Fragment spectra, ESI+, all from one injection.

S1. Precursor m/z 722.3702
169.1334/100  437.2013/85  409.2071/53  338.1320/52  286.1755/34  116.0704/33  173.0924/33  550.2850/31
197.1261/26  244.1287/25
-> Tentative composition C31H53N7NaO11+. Another ion of the same compound would help confirm this. (p = 0.57). Retention 206 s.

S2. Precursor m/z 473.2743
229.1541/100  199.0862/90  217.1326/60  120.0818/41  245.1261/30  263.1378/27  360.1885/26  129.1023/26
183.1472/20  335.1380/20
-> Likely formula C25H36N4O5 ([M+H]+, ion C25H37N4O5+). Class: Polypeptides. This scan alone may not settle the call. (p = 0.92). Retention 221 s.
Chance of each structure for C25H36N4O5 [M+H]+: CCC(C)C(NC(=O)C1CCCN1C(=O)C(Cc1ccccc1)NC(=O)C1CCCN1)C(=O)O (in silico) 0.17 | CC(C)CC(NC(=O)C1CCCN1C(=O)C(Cc1ccccc1)NC(=O)C1CCCN1)C(=O)O (in silico) 0.03 | other 0.80

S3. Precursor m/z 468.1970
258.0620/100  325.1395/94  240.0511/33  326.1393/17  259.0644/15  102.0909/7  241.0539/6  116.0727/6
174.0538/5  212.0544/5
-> Tentative formulas, best first: C21H30N3O9+ (93% of fragment height). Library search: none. Retention 230 s.

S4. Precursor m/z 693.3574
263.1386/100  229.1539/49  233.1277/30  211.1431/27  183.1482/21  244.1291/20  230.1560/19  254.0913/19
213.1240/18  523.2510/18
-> Formula: undetermined. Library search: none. Retention 230 s.

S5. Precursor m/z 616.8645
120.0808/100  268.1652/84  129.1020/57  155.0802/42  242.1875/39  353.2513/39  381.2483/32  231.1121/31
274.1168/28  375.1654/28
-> Formula: undetermined. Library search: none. Retention 255 s.

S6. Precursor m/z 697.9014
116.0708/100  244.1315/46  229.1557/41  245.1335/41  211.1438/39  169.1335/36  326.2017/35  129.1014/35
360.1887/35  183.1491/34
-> Fragments with one fitting formula: 116.0708 C5H10NO2+. Formula: undetermined. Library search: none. Retention 257 s.

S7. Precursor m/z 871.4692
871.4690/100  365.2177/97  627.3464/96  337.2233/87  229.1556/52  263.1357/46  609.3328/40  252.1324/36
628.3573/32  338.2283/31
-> Tentative composition C46H63N8O9+. Another ion of the same compound would help confirm this. (p = 0.65). Retention 259 s.

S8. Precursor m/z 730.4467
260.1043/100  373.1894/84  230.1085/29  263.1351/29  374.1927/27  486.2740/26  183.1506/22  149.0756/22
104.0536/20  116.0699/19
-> Fragments with one fitting formula: 116.0699 C5H10NO2+. Formula: undetermined. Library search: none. Retention 265 s.

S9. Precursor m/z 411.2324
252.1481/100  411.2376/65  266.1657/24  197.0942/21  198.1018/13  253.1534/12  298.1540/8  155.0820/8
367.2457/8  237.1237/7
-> Tentative formulas, best first: C21H35N2O4S+ (95% of fragment height). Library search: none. Retention 273 s.

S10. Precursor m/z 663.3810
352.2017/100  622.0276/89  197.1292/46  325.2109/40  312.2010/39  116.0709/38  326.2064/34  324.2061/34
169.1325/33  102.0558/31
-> Fragments with one fitting formula: 116.0709 C5H10NO2+, 102.0558 C4H8NO2+. Formula: undetermined. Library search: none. Retention 280 s.

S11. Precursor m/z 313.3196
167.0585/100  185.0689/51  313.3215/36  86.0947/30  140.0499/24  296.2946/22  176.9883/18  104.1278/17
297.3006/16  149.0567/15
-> Precursor loses NH3 to 296.2946. Composition C19H41N2O+; not identified further. This scan alone may not settle the call. Much of the strong signal is not assigned to this ion. Retention 356 s.

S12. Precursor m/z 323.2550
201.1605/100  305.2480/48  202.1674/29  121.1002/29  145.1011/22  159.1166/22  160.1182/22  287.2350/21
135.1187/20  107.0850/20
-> Precursor loses 2 H2O to 287.2350. Tentative composition C20H35O3+. Another ion of the same compound would help confirm this. Much of the strong signal is not assigned to this ion. Retention 442 s.

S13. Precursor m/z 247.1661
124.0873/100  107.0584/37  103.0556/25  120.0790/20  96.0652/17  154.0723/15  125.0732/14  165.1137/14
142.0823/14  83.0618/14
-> Possibly a dimer of the ion at 124.0873. Fragments with one fitting formula: 83.0618 C4H7N2+. Tentative formulas, best first: C11H23N2O4+ (61% of fragment height). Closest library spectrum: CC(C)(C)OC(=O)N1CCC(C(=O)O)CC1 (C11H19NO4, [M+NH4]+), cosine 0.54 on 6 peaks; too weak to name it. Retention 574 s.

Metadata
Source given for the study: environmental samples
Acquired on: maXis
Preparation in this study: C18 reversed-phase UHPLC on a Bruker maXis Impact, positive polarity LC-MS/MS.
Setting: cave
Material: bacterial isolate
Study: Cave Bacteria Metabolic Profiling
